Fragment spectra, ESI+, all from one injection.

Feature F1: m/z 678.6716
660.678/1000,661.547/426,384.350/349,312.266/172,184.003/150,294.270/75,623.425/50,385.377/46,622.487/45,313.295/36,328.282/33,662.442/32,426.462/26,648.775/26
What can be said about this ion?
Best ion formula, uncertain: C44H88NO3+. This scan alone may not settle the call. tR 63.1 min.

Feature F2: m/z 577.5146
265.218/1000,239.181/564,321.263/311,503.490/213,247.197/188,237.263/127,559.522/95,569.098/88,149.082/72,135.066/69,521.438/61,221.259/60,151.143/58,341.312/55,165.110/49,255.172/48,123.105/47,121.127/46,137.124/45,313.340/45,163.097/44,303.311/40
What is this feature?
Best ion formula, uncertain: C37H69O4+. This scan alone may not settle the call. tR 63.2 min.

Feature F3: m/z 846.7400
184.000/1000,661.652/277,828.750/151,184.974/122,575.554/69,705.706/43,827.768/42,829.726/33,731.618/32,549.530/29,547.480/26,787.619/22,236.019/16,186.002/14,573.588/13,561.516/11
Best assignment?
Best ion formula, uncertain: C53H100NO6+. tR 63.3 min.
Assigned peaks: 661.652: C44H85O3+; 705.706: C47H93O3+

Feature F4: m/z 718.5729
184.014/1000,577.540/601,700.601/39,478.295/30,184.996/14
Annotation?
Tentatively the lipid PC O-32:1 (C40H80NO7P, [M+H]+). Estimated probability 0.54. tR 63.3 min.
Assigned peaks: 184.014: C7H7NO3P+

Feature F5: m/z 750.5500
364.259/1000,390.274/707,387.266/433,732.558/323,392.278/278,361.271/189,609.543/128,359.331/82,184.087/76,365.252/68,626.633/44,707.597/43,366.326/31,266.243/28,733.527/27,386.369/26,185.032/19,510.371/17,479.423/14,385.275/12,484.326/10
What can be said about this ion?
Candidate ion formulas, none certain: C43H76NO9+ (score 0.16, explains 85%). tR 63.4 min.

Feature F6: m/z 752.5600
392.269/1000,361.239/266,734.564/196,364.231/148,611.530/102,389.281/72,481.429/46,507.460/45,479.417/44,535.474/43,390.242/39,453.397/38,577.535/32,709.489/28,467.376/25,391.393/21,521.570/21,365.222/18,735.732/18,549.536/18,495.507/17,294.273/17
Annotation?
Best ion formula, uncertain: C43H79NO7P+. Estimated probability 0.65. tR 63.4 min.
Assigned peaks: 535.474: C34H63O4+

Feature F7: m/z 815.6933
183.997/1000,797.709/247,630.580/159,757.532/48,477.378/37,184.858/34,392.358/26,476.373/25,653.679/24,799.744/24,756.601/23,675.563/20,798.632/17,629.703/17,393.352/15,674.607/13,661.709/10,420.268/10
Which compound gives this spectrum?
Best ion formula, uncertain: C47H96N2O6P+. This scan alone may not settle the call. Some main peaks are unassigned, so the spectrum may be mixed. tR 63.5 min.

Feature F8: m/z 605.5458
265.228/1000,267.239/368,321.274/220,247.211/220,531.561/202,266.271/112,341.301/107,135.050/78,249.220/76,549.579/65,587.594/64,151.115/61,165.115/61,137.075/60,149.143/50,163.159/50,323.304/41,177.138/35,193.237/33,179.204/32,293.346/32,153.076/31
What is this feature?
Best ion formula, uncertain: C39H73O4+. This scan alone may not settle the call. tR 63.6 min.

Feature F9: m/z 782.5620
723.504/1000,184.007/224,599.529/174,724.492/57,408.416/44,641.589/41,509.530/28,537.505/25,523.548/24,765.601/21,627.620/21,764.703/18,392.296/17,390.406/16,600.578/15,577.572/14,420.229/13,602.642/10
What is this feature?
Best ion formula, uncertain: C42H82NNaO8P+. This scan alone may not settle the call. Some main peaks are unassigned, so the spectrum may be mixed. tR 63.7 min.

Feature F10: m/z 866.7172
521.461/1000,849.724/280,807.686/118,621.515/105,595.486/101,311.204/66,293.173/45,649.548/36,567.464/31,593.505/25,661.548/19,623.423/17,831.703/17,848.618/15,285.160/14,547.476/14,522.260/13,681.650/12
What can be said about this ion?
Best ion formula, uncertain: C55H96NO6+. Estimated probability 0.69. tR 63.7 min.
Assigned peaks: 293.173: C17H25O4+; 595.486: C36H67O6+; 621.515: C42H69O3+; 807.686: C53H91O5+ loss of C2H5NO

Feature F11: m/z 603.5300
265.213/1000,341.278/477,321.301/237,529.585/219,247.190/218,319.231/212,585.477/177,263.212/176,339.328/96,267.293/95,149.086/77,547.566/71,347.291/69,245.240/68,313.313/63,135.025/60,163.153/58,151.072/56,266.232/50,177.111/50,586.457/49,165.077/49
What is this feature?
Best ion formula, uncertain: C39H71O4+. This scan alone may not settle the call. tR 63.7 min.

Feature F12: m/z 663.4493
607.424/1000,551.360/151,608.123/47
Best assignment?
Tentatively Tris(2,4-di-tert-butylphenyl)phosphate, CC(C)(C)c1ccc(OP(=O)(Oc2ccc(C(C)(C)C)cc2C(C)(C)C)Oc2ccc(C(C)(C)C)cc2C(C)(C)C)c(C(C)(C)C)c1 or a related isomer (C42H63O4P, [M+H]+). Class: Organic phosphoric acids and derivatives. This scan alone may not settle the call. Estimated probability 0.59. tR 63.8 min.
Chance of each structure for C42H63O4P [M+H]+: Tris(2,4-di-tert-butylphenyl)phosphate, CC(C)(C)c1ccc(OP(=O)(Oc2ccc(C(C)(C)C)cc2C(C)(C)C)Oc2ccc(C(C)(C)C)cc2C(C)(C)C)c(C(C)(C)C)c1: 0.31; CC(C)(C)c1cc(OP(=O)(Oc2ccc(C(C)(C)C)cc2C(C)(C)C)Oc2ccc(C(C)(C)C)cc2C(C)(C)C)cc(C(C)(C)C)c1: 0.03; none of these: 0.66
Assigned peaks: 551.360: C35H52O3P+; 607.424: C39H60O3P+ loss of C3H4O

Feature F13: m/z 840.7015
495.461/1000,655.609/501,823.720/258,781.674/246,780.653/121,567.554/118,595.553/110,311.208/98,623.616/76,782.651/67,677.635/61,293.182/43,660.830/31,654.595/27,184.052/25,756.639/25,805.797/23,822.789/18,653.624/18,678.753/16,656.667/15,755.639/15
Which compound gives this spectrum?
Best ion formula, uncertain: C53H94NO6+. This scan alone may not settle the call. Estimated probability 0.67. tR 63.9 min.
Assigned peaks: 677.635: C44H85O4+; 780.653: C50H86NO5+ loss of C3H8O; 781.674: C51H89O5+ loss of C2H5NO

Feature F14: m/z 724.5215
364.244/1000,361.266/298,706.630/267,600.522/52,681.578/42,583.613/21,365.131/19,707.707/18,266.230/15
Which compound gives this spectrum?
Best ion formula, uncertain: C41H75NO7P+. Class: Glycerophospholipids. Estimated probability 0.78. tR 63.9 min.
Assigned peaks: 364.244: C21H34NO4+

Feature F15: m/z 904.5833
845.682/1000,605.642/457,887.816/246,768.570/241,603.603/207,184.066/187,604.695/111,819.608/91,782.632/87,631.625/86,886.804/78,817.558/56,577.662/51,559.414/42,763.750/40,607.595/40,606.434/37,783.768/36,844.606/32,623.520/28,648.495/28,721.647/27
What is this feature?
Best ion formula, uncertain: C47H87NO13P+. This scan alone may not settle the call. tR 64.0 min.

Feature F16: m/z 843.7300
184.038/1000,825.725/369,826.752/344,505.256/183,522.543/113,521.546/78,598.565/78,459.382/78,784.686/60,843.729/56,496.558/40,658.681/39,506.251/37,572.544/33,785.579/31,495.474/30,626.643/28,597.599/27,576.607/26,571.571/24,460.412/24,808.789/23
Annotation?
Best ion formula, uncertain: C49H100N2O6P+. This scan alone may not settle the call. tR 64.1 min.

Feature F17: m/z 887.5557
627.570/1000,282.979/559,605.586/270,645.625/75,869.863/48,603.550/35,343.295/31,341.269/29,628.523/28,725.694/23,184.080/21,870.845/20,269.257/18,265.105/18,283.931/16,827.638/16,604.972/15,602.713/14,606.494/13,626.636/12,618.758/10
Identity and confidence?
Probably PI 38:4, C47H83O13P, as [M+H]+. This scan alone may not settle the call. Estimated probability 0.70. tR 64.1 min.
Assigned peaks: 605.586: C40H77O3+; 627.570: C42H75O3+

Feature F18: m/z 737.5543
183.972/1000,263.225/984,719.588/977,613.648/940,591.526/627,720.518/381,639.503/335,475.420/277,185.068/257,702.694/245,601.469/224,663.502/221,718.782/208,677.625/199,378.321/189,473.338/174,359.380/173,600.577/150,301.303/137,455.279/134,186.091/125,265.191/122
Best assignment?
Best ion formula, uncertain: C42H78N2O6P+. This scan alone may not settle the call. tR 64.2 min.

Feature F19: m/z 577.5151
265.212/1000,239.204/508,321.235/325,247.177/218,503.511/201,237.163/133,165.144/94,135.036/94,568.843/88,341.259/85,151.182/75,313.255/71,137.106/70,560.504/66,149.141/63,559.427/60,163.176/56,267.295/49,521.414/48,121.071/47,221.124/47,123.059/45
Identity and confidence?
Best ion formula, uncertain: C37H69O4+. This scan alone may not settle the call. Estimated probability 0.85. tR 64.4 min.
Assigned peaks: 237.163: C18H21+; 265.212: C17H29O2+; 503.511: C35H67O+ loss of C2H2O3

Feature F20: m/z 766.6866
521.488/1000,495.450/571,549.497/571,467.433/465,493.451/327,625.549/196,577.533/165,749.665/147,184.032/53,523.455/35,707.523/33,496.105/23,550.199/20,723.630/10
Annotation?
Best ion formula, uncertain: C47H92NO6+. This scan alone may not settle the call. Estimated probability 0.78. tR 64.4 min.
Assigned peaks: 521.488: C34H65O3+; 749.665: C47H89O6+ loss of NH3

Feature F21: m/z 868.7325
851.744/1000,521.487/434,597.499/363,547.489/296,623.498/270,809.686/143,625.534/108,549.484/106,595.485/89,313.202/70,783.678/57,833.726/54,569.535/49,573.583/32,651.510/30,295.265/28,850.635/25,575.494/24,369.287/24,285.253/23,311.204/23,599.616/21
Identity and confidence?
Best ion formula, uncertain: C55H98NO6+. Class: Glycerolipids. Estimated probability 0.78. tR 64.5 min.
Assigned peaks: 521.487: C34H65O3+; 549.484: C35H65O4+; 595.485: C36H67O6+; 597.499: C36H69O6+; 623.498: C41H67O4+; 625.534: C38H73O6+; 783.678: C51H91O5+ loss of C4H7NO

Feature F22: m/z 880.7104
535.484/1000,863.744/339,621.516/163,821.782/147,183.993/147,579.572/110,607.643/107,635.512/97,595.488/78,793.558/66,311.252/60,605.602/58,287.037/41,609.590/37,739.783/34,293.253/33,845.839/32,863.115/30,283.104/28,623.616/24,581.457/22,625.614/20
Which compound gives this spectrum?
Probably PC O-44:4, C52H98NO7P, as [M+H]+. This scan alone may not settle the call. Estimated probability 0.77. tR 64.6 min.
Assigned peaks: 535.484: C31H68O4P+; 579.572: C38H75O3+; 605.602: C44H77+; 621.516: C35H74O6P+; 635.512: C39H72O4P+

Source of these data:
Species: Homo sapiens
MS platform: LTQ Orbitrap Velos
Preparation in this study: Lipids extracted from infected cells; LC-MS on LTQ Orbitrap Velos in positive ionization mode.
Run details: time: 36 h post-infection; dose: MOI 5; material: cells; method: lipidomics, positive ionization, LTQ Orbitrap Velos; treatment: icSARS-CoV delta ORF6 mutant infection; strain: 2B4
Data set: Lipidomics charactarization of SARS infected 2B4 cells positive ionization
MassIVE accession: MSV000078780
